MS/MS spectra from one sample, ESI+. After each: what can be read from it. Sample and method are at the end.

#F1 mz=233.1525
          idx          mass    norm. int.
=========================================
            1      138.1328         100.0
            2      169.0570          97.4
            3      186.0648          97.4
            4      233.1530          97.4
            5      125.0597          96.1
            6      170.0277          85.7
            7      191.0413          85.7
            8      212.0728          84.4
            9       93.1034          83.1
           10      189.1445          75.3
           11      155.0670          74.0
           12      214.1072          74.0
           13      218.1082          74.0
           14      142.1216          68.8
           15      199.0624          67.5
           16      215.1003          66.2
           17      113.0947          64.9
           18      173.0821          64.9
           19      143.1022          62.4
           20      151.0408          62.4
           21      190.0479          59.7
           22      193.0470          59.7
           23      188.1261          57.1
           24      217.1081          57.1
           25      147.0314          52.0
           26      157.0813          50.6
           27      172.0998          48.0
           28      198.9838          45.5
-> Tentative composition C15H21O2+. This spectrum alone may not be enough to confirm it. Some main peaks are unassigned, so the spectrum may be mixed. It comes off at 1.8 min.

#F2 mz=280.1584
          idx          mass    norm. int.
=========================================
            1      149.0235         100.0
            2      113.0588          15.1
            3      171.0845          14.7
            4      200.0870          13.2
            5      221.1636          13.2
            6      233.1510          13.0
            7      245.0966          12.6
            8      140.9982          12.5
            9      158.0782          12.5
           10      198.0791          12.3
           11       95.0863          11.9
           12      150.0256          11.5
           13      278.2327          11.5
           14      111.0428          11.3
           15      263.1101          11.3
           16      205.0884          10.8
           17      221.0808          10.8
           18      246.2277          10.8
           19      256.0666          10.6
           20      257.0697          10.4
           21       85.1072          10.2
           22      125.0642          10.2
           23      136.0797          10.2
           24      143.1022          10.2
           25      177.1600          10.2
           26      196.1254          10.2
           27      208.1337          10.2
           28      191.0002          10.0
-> Small ions: 95.0863 C7H11+. Ranked ion formulas (unconfirmed): C12H26NO4S+ (46% of fragment height). It comes off at 1.9 min.

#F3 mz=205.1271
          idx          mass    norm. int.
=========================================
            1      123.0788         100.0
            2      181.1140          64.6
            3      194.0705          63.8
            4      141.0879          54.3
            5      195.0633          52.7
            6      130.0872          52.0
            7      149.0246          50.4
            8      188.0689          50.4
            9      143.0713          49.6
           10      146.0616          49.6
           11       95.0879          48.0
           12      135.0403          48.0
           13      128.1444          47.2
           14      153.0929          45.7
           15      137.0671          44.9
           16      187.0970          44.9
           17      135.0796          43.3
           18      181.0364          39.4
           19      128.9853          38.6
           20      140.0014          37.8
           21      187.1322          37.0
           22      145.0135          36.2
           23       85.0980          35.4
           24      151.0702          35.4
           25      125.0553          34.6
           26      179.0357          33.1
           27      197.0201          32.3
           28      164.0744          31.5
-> Small ions: 128.1444 C8H18N+. It comes off at 1.9 min.

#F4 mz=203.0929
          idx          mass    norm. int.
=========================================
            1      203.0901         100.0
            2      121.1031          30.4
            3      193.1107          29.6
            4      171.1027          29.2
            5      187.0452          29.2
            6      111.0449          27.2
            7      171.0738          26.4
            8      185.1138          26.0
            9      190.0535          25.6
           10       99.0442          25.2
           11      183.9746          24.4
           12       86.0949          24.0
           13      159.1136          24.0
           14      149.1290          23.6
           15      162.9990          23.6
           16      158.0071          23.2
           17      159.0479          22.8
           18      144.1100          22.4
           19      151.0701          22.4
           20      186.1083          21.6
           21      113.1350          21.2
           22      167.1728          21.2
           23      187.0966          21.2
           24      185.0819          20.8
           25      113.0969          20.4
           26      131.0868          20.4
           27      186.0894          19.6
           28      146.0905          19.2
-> Mass differences fit H2O to 185.0819. Small ions: 113.0969 C7H13O+, 111.0449 C6H7O2+. It comes off at 2.1 min.

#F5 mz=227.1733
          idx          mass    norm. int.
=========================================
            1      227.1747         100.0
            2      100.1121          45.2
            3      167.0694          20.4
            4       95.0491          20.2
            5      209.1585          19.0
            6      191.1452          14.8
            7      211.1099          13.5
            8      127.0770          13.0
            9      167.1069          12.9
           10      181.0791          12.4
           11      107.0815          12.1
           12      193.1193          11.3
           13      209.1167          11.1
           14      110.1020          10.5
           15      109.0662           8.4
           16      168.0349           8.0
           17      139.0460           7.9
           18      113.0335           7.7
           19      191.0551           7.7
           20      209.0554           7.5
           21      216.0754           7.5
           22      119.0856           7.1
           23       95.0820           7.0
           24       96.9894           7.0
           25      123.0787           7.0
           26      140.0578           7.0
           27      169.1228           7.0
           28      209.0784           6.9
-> Small ions: 100.1121 C6H14N+. It comes off at 2.5 min.

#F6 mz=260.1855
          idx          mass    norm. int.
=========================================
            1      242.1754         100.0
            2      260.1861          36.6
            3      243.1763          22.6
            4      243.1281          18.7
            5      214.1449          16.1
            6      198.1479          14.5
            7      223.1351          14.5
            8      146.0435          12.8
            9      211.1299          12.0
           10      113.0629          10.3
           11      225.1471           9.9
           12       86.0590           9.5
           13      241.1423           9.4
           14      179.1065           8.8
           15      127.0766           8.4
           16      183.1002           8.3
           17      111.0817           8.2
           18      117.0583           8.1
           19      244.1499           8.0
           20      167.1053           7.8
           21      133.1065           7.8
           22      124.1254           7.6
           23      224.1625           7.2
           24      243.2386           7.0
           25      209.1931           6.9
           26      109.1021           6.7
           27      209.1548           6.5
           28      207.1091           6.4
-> Tentative composition C13H26NO4+. It comes off at 3.0 min.
Peak formulas, by exact mass: 260.1861 precursor; 242.1754 C13H24NO3+ (loss of H2O); 225.1471 C13H21O3+ (loss of H2O + NH3); 214.1449 C11H20NO3+ (loss of C2H6O); 198.1479 C11H20NO2+ (loss of C2H6O2); 179.1065 C11H15O2+ (loss of C2H11NO2); 109.1021 C8H13+

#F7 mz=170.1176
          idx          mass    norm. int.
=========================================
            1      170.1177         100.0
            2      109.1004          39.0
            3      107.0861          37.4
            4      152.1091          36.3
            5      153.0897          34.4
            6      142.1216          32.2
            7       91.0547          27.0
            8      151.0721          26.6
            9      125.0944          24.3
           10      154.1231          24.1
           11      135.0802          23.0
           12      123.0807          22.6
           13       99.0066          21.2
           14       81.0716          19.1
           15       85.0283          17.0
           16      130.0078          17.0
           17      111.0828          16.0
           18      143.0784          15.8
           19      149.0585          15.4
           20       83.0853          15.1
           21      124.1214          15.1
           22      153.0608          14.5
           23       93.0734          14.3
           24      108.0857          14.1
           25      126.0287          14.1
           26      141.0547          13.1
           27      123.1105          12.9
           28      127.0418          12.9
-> Ion C9H16NO2+, likely [M+H]+ of C9H15NO2; structure open. It comes off at 3.0 min.

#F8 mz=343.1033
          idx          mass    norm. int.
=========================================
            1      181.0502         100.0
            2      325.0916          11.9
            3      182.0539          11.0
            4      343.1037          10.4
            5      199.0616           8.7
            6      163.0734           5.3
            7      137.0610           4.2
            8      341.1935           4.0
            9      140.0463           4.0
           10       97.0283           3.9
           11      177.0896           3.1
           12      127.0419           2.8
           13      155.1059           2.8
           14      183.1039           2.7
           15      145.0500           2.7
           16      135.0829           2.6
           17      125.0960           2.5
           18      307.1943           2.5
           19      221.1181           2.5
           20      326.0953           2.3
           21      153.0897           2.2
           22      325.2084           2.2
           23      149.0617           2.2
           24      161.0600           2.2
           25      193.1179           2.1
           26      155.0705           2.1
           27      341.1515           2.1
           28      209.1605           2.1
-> Composition C15H19O9+; not identified further. This scan alone may not settle the call. It comes off at 3.2 min.
Peak formulas, by exact mass: 343.1037 precursor; 325.0916 C15H17O8+ (loss of H2O); 181.0502 C9H9O4+

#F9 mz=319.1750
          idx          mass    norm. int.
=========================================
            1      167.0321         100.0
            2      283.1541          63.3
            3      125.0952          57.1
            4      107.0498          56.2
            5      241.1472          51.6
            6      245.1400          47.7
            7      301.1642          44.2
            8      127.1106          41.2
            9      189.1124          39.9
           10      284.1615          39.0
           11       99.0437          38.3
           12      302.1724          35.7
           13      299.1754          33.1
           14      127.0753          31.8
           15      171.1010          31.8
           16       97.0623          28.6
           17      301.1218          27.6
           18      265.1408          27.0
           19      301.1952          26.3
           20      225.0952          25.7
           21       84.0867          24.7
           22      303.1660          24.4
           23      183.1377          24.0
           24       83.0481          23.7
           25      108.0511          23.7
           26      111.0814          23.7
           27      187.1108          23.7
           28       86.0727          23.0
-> Mass differences fit H2O to 301.1642, 2 H2O to 283.1541. Small ions: 111.0814 C7H11O+, 107.0498 C7H7O+. It comes off at 3.4 min.

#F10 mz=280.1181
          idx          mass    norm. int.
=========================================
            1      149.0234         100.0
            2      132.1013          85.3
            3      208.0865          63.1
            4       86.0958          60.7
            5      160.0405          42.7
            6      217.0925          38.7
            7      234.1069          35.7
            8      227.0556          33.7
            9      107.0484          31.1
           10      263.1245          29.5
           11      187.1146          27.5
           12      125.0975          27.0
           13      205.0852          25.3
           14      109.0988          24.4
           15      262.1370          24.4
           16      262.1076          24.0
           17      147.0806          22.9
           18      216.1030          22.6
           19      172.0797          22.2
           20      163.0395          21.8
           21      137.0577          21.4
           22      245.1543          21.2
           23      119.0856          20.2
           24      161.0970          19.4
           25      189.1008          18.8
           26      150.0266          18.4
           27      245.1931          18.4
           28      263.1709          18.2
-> Ion C14H18NO5+, likely [M+H]+ of C14H17NO5; structure open. It comes off at 3.4 min.

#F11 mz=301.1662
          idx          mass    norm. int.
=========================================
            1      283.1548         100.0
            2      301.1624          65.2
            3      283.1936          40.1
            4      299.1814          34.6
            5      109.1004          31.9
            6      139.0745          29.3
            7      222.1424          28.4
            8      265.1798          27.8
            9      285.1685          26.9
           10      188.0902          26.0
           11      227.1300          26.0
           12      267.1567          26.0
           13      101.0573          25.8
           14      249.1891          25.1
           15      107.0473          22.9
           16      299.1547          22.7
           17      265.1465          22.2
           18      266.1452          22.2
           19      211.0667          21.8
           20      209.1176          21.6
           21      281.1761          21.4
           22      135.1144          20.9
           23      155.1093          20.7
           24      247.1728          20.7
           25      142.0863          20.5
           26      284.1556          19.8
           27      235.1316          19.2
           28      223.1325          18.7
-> Tentative composition C15H25O6+. This ion alone may not settle the call. Some main peaks are unassigned, so the spectrum may be mixed. It comes off at 3.7 min.

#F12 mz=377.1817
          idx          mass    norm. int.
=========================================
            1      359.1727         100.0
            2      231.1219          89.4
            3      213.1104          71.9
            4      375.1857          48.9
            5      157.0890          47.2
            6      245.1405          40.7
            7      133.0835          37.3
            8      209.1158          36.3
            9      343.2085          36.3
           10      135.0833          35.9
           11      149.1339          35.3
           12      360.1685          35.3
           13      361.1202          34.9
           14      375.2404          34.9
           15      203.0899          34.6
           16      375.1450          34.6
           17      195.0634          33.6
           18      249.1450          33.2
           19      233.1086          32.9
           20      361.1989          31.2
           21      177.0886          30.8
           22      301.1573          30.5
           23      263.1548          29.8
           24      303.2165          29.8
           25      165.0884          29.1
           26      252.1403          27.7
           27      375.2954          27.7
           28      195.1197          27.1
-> Mass differences fit C5H8O4 to 245.1405, C6H10O4 to 231.1219. Ranked ion formulas (unconfirmed): C18H25N4O5+ (54% of fragment height). It comes off at 3.7 min.

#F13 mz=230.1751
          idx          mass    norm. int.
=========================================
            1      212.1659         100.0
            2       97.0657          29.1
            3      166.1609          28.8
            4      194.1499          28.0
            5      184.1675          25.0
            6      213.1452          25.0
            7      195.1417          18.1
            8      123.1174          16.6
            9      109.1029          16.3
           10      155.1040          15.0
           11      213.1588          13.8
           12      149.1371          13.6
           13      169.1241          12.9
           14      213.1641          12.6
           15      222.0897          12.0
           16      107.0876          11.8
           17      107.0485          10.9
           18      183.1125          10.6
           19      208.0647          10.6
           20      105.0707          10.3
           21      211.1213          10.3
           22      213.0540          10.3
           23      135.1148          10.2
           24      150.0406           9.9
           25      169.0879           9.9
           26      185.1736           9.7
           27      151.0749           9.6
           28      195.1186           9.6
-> Composition C12H24NO3+; not identified further. It comes off at 4.1 min.

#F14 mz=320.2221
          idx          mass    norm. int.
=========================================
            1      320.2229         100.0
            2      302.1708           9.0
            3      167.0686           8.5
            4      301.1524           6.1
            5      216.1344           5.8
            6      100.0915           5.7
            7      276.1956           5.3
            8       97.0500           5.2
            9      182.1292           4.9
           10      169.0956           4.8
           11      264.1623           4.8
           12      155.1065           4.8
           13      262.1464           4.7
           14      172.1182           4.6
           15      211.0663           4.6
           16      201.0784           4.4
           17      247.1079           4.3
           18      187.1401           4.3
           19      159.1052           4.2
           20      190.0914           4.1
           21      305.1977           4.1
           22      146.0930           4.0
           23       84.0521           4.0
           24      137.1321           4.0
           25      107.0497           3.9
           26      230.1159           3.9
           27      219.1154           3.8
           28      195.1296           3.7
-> Tentative composition C19H30NO3+. It comes off at 4.2 min.

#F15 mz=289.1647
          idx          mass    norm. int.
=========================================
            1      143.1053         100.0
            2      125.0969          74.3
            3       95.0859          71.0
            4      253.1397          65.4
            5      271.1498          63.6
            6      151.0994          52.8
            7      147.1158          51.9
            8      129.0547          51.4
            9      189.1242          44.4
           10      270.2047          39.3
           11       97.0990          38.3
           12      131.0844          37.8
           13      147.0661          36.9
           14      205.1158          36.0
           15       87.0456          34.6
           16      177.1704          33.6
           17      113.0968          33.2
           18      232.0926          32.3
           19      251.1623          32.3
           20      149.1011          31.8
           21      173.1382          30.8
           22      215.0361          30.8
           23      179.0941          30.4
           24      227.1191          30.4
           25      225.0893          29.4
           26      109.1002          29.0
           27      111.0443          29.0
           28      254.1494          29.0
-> Tentative composition C14H25O6+. It comes off at 4.3 min.

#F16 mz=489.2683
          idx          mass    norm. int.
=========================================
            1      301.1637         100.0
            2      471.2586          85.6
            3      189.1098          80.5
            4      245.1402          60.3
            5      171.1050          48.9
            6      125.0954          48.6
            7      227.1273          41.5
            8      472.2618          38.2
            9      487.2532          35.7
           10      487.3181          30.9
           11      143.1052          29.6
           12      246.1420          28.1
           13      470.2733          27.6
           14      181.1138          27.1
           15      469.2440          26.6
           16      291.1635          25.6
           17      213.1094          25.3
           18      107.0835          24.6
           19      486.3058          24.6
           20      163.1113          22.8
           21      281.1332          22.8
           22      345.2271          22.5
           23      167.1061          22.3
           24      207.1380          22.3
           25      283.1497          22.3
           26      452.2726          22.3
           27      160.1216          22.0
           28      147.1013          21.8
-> Tentative composition C24H41O10+. This scan alone may not settle the call. It comes off at 4.5 min.

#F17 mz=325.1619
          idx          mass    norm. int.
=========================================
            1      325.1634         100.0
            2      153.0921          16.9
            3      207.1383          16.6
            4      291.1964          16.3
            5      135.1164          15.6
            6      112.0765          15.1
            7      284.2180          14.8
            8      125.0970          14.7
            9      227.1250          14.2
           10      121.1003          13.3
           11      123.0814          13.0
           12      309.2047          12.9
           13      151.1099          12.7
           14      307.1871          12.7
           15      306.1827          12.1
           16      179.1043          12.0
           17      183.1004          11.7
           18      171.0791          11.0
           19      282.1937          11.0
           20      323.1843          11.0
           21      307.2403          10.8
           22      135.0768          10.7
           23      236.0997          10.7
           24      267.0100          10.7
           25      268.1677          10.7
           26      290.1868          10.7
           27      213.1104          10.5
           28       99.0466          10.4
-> Composition C15H26NaO6+; not identified further. This ion alone may not settle the call. It comes off at 4.6 min.

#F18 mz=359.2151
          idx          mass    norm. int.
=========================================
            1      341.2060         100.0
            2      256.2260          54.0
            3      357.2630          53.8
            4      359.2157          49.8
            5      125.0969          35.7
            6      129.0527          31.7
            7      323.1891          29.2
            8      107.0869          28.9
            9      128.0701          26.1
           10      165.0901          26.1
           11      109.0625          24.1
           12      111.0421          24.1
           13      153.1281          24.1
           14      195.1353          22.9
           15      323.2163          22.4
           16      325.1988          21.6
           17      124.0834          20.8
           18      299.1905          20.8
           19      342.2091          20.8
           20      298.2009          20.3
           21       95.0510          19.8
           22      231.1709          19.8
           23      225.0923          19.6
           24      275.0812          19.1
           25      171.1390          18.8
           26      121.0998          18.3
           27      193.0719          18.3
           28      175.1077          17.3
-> Small ions: 171.1390 C10H19O2+, 153.1281 C10H17O+, 125.0969 C8H13O+. It comes off at 4.7 min.

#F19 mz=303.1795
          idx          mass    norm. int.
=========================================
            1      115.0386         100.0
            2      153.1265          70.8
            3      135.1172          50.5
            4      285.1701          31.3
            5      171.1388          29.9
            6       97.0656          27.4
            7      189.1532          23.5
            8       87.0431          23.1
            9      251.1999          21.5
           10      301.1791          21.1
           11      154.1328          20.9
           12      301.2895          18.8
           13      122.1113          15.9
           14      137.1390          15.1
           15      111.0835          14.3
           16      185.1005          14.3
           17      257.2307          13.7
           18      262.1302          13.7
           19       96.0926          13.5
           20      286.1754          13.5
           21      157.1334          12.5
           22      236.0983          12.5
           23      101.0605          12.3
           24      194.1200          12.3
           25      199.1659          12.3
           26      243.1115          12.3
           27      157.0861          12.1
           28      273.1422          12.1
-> Tentative composition C15H27O6+. It comes off at 4.7 min.

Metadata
Listed for the study as a whole: Homo sapiens, environmental samples
MS platform: maXis
Preparation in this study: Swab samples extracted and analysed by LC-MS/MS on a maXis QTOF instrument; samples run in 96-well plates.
Material: house wall surface
Project: Amazon skin and environmental samples
